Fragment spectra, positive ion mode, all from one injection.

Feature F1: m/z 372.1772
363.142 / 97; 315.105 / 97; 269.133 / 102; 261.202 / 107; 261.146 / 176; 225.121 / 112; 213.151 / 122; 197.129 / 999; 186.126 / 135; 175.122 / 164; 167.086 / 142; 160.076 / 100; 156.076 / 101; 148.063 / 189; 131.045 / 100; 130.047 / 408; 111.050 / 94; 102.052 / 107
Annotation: Ion C16H26N3O7+, likely [M+H]+ of C16H25N3O7; structure open. A better scan would help confirm this. Retention 2.1 min.
Candidates for C16H25N3O7 [M+H]+, with the chance of each: 0.09 CC(C)CC(NC(=O)C1CCC(=O)N1)C(=O)NC(CCC(=O)O)C(=O)O (in silico); 0.03 CCC(C)C(NC(=O)C1CCC(=O)N1)C(=O)NC(CCC(=O)O)C(=O)O (in silico); 0.88 not listed
Peak assignments: 131.045 C4H7N2O3+; 156.076 C6H10N3O2+; 160.076 C10H10NO+; 167.086 C13H11+; 175.122 C11H15N2+ loss of C5H11NO7; 197.129 C10H17N2O2+ loss of C6H9NO5; 261.146 C11H21N2O5+ loss of C5H5NO2; 269.133 C9H21N2O7+ loss of C7H5N

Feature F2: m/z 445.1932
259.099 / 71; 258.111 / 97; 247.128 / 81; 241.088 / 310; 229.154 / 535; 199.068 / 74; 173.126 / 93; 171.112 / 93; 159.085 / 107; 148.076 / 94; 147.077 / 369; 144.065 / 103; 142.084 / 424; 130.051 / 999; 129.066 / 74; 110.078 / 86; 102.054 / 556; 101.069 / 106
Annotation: Low-mass fragments fit 102.054 C4H8NO2+. Retention 2.1 min.

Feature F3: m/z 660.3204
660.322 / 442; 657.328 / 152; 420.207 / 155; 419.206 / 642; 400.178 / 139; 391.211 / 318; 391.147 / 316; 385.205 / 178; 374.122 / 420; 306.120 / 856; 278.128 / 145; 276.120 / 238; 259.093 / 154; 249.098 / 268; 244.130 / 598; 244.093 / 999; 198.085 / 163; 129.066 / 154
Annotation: Ion C27H46N7O12+, likely [M+H]+ of C27H45N7O12; structure open. Retention 2.1 min.
Peak assignments: 129.066 C5H9N2O2+; 374.122 C14H20N3O9+; 391.147 C14H23N4O9+; 400.178 C11H26N7O9+; 660.322 precursor

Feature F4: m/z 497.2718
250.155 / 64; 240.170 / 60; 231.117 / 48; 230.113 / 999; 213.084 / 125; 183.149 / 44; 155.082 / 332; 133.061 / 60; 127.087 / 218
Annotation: [M+H]+ of C22H36N6O7; a weak lead is CCC(C)C(NC(=O)C1CCCN1C(=O)CN)C(=O)N1CCCC1C(=O)NC(CC(N)=O)C(=O)O or something close to it. Class: Polypeptides. Retention 2.2 min.
Candidates for C22H36N6O7 [M+H]+, with the chance of each: 0.30 CCC(C)C(NC(=O)C1CCCN1C(=O)CN)C(=O)N1CCCC1C(=O)NC(CC(N)=O)C(=O)O; 0.10 CC(C)CC(NC(=O)C1CCCN1C(=O)CN)C(=O)N1CCCC1C(=O)NC(CC(N)=O)C(=O)O (in silico); 0.60 not listed
Peak assignments: 127.087 C6H11N2O+; 133.061 C4H9N2O3+; 155.082 C7H11N2O2+; 183.149 C10H19N2O+; 213.084 C4H13N4O6+; 230.113 C9H16N3O4+; 240.170 C12H22N3O2+; 250.155 C13H20N3O2+

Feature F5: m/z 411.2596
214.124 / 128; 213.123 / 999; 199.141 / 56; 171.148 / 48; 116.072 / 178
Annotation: [M+H]+ of C20H34N4O5; a weak lead is CC(C)C(N)C(=O)NC(C(=O)N1CCCC1C(=O)N1CCCC1C(=O)O)C(C)C or something close to it. Class: Polypeptides. Retention 2.2 min.
Candidates for C20H34N4O5 [M+H]+, with the chance of each: 0.44 CC(C)C(N)C(=O)NC(C(=O)N1CCCC1C(=O)N1CCCC1C(=O)O)C(C)C; 0.56 not listed
Peak assignments: 116.072 C5H10NO2+; 171.148 C9H19N2O+; 213.123 C10H17N2O3+ loss of C10H18N2O2

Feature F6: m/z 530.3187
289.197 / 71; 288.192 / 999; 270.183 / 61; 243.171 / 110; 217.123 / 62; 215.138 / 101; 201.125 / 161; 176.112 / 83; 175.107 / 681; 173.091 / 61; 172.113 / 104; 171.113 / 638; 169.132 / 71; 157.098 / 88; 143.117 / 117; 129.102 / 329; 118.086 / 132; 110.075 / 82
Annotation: Low-mass fragments fit 118.086 C5H12NO2+. Retention 2.3 min.

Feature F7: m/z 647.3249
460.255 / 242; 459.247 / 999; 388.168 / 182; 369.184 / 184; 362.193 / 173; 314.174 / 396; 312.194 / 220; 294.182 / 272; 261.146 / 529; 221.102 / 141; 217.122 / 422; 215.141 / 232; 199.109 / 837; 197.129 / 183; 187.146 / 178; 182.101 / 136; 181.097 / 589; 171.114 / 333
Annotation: Ion C27H47N6O12+, likely [M+H]+ of C27H46N6O12; structure open. Retention 2.4 min.
Peak assignments: 171.114 C8H15N2O2+; 181.097 C9H13N2O2+; 197.129 C10H17N2O2+; 199.109 C9H15N2O3+; 215.141 C10H19N2O3+; 217.122 C14H17O2+; 294.182 C15H24N3O3+; 369.184 C14H29N2O9+; 388.168 C11H26N5O10+; 460.255 C22H38NO9+ loss of C5H9N5O3

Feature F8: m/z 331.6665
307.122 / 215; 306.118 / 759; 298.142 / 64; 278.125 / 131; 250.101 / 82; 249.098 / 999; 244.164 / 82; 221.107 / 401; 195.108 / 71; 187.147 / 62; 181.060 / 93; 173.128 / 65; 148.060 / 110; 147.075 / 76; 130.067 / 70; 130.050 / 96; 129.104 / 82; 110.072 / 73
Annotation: Low-mass fragments fit 130.050 C5H8NO3+. Retention 2.4 min.

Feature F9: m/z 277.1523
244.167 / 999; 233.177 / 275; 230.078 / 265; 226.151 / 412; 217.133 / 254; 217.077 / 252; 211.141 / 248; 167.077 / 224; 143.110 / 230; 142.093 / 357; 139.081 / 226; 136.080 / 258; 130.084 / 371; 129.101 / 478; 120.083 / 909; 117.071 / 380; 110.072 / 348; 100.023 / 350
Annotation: Mass differences fit C2H4O2 to 217.133. Retention 2.5 min.

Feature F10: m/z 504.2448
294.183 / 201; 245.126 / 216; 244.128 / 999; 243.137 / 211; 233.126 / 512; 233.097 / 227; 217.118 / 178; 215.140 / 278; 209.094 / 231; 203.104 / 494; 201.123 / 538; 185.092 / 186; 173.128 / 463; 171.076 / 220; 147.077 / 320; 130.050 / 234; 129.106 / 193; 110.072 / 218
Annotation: Low-mass fragments fit 130.050 C5H8NO3+. Retention 2.6 min.

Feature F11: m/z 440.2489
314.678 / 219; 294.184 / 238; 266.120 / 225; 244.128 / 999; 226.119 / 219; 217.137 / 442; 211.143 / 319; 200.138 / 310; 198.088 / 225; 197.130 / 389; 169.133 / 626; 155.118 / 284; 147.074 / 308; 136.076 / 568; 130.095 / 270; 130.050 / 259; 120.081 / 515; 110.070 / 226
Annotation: Ion C20H34N5O6+, likely [M+H]+ of C20H33N5O6; structure open. A better scan would help confirm this. Retention 3.0 min.
Candidates for C20H33N5O6 [M+H]+, with the chance of each: 0.07 CCC(C)C(NC(=O)C1CCCN1C(=O)C1CCCN1C(=O)C(N)CC(N)=O)C(=O)O (in silico); 0.05 CC(C)CC(NC(=O)C1CCCN1C(=O)C1CCCN1C(=O)C(N)CC(N)=O)C(=O)O (in silico); 0.88 not listed
Peak assignments: 110.070 C5H8N3+; 120.081 C8H10N+; 130.050 C5H8NO3+; 136.076 C8H10NO+; 155.118 C8H15N2O+; 169.133 C9H17N2O+; 197.130 C10H17N2O2+; 198.088 C8H12N3O3+; 200.138 C9H18N3O2+; 211.143 C11H19N2O2+; 226.119 C10H16N3O3+; 244.128 C10H18N3O4+ loss of C10H16N2O2

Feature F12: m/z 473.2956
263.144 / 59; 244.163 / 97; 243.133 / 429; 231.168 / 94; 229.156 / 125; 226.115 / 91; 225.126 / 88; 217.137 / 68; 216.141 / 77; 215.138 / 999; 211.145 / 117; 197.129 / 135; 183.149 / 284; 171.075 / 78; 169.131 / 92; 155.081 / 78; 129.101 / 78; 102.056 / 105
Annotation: Ion C22H41N4O7+, likely [M+H]+ of C22H40N4O7; structure open. A better scan would help confirm this. Retention 3.2 min.
Peak assignments: 102.056 C4H8NO2+; 129.101 C6H13N2O+; 155.081 C7H11N2O2+; 183.149 C10H19N2O+; 197.129 C10H17N2O2+; 211.145 C11H19N2O2+; 215.138 C10H19N2O3+; 229.156 C11H21N2O3+; 243.133 C11H19N2O4+

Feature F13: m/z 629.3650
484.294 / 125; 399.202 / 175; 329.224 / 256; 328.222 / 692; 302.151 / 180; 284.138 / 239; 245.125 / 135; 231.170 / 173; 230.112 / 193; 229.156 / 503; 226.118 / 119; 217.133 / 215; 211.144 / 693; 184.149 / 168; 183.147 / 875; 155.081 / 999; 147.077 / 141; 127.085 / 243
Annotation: [M+H]+ of C32H48N6O7; a weak lead is CCC(C)C(NC(=O)C1CCCN1C(=O)C(Cc1ccccc1)NC(=O)C1CCCN1C(=O)CN)C(=O)NC(C(=O)O)C(C)C or something close to it. Retention 3.7 min.
Candidates for C32H48N6O7 [M+H]+, with the chance of each: 0.33 CCC(C)C(NC(=O)C1CCCN1C(=O)C(Cc1ccccc1)NC(=O)C1CCCN1C(=O)CN)C(=O)NC(C(=O)O)C(C)C; 0.04 CC(C)CC(NC(=O)C1CCCN1C(=O)C(Cc1ccccc1)NC(=O)C1CCCN1C(=O)CN)C(=O)NC(C(=O)O)C(C)C (in silico); 0.63 not listed
Peak assignments: 147.077 C5H11N2O3+; 155.081 C7H11N2O2+; 211.144 C11H19N2O2+; 217.133 C13H17N2O+; 226.118 C10H16N3O3+; 229.156 C11H21N2O3+; 231.170 C11H23N2O3+; 245.125 C9H17N4O4+; 302.151 C16H20N3O3+

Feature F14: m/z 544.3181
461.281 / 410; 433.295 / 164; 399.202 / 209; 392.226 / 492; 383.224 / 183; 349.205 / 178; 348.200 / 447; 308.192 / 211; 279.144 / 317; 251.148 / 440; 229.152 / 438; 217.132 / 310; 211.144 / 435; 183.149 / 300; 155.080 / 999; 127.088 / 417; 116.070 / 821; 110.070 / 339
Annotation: Low-mass fragments fit 127.088 C6H11N2O+, 116.070 C5H10NO2+. Retention 4.0 min.

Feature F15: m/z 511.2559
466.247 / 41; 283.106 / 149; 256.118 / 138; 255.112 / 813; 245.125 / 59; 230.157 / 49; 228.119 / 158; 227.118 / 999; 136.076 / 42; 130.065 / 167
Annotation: Ion C27H35N4O6+, likely [M+H]+ of C27H34N4O6; structure open. Retention 4.1 min.
Peak assignments: 130.065 C9H8N+; 136.076 C8H10NO+; 227.118 C14H15N2O+; 245.125 C9H17N4O4+; 255.112 C15H15N2O2+; 256.118 C12H18NO5+

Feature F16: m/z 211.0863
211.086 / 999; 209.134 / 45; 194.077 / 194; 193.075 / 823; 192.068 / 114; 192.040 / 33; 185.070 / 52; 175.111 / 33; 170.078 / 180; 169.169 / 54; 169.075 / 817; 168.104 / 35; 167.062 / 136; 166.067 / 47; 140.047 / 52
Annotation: Tentatively 1-acetyl beta carboline, CC(=O)c1nccc2c1[nH]c1ccccc12 (C13H10N2O, [M+H]+). A better scan would help confirm this. Retention 4.5 min.
Candidates for C13H10N2O [M+H]+, with the chance of each: 0.68 1-acetyl beta carboline, CC(=O)c1nccc2c1[nH]c1ccccc12; 0.04 1-(3H-benzo[e]benzimidazol-2-yl)ethanone, CC(=O)c1nc2c(ccc3ccccc32)[nH]1; 0.28 not listed
Peak assignments: 169.075 C11H9N2+ loss of C2H2O; 185.070 C11H9N2O+ loss of C2H2; 193.075 C13H9N2+ loss of H2O; 211.086 precursor

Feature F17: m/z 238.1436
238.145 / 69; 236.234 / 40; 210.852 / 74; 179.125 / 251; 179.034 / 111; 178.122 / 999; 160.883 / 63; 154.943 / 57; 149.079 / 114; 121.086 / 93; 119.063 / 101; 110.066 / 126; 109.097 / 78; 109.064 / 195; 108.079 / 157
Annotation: Ion C13H20NO3+, likely [M+H]+ of C13H19NO3; structure open. A better scan would help confirm this. Retention 4.6 min.
Peak assignments: 109.064 C7H9O+ loss of C6H11NO2; 121.086 C5H13O3+ loss of C8H7N; 178.122 C11H16NO+ loss of C2H4O2; 238.145 precursor

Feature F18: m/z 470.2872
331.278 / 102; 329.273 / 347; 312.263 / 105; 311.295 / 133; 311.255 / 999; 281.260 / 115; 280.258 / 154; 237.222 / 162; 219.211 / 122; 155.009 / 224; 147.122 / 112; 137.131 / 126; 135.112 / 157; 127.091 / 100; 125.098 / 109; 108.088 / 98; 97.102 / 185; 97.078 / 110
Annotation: Tentative composition C21H45NO8P+. A better scan would help confirm this. Retention 4.8 min.

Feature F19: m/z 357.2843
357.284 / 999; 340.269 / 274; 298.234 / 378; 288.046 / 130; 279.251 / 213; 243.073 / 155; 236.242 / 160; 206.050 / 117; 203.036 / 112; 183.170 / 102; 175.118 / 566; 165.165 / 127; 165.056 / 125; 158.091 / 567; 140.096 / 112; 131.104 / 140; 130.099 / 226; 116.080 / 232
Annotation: Tentative composition C18H37N4O3+. Retention 4.8 min.

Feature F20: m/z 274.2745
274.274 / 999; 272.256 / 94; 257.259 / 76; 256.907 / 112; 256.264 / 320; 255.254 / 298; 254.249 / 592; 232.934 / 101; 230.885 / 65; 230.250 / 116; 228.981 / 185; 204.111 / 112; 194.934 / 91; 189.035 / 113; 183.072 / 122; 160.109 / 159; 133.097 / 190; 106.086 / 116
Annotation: Tentative composition C16H36NO2+. Retention 5.0 min.

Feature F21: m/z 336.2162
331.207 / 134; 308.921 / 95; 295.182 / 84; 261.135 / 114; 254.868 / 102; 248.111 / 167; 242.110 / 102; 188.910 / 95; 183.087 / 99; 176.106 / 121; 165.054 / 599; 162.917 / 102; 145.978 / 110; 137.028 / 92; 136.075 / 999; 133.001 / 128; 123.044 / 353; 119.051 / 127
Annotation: [M+H]+ of C19H29NO4; a weak lead is C10:0 N-Acyl Tyrosine, CCCCCCCCCC(=O)NC(Cc1ccc(O)cc1)C(=O)O or something close to it. Retention 5.2 min.
Candidates for C19H29NO4 [M+H]+, with the chance of each: 0.36 C10:0 N-Acyl Tyrosine, CCCCCCCCCC(=O)NC(Cc1ccc(O)cc1)C(=O)O; 0.64 not listed
Peak assignments: 123.044 C7H7O2+; 136.075 C8H10NO+; 165.054 C9H9O3+ loss of C10H21NO; 176.106 C11H14NO+ loss of C8H16O3

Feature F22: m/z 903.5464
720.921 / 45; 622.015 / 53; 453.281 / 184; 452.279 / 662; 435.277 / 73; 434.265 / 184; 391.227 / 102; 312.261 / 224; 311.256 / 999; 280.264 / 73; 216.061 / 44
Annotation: Tentative composition C42H85N2O14P2+. Retention 5.6 min.
Peak assignments: 280.264 C18H34NO+; 311.256 C19H35O3+; 434.265 C21H41NO6P+

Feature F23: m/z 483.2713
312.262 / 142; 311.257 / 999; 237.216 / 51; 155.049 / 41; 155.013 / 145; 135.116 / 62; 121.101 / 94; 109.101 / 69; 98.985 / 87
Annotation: Ion C22H44O9P+, likely [M+H]+ of C22H43O9P; structure open. Class: Glycerophospholipids. Retention 5.7 min.
Peak assignments: 98.985 H4O4P+; 109.101 C8H13+; 121.101 C9H13+; 135.116 C10H15+; 155.049 C11H7O+; 311.257 C19H35O3+ loss of C3H9O6P

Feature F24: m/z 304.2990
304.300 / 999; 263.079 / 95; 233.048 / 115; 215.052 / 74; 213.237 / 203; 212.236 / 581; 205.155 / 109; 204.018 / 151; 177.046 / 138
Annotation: The ion is C21H38N+. Retention 6.0 min.

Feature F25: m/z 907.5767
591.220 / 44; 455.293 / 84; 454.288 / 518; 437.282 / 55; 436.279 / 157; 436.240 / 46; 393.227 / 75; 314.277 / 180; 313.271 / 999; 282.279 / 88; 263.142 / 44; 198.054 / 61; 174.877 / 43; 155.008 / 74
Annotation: The ion is C42H89N2O14P2+. Much of the strong signal is not assigned to this ion. Retention 6.0 min.

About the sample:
Sample origin: Vibrio mediterranei and Vibrio coralliilyticus
Acquired on: maXis
Study design: Oculina patagonica corals and the pathogens Vibrio mediterranei and Vibrio coralliilyticus were studied alone and together, in petri-dish cultures and in coral experiments at 20 and 28 °C. Corals were uninfected, infected, or exposed to vibrios enclosed in dialysis membranes. The aim was to see how Vibrio competition changes coral metabolomes.
Treatment: coculture
Method: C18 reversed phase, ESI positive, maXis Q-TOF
Material: bacterial culture
Setting: 20 °C
Dataset: Metabolomes from O. patagonica - V. mediterranei - V. coralliilyticus co-cultures
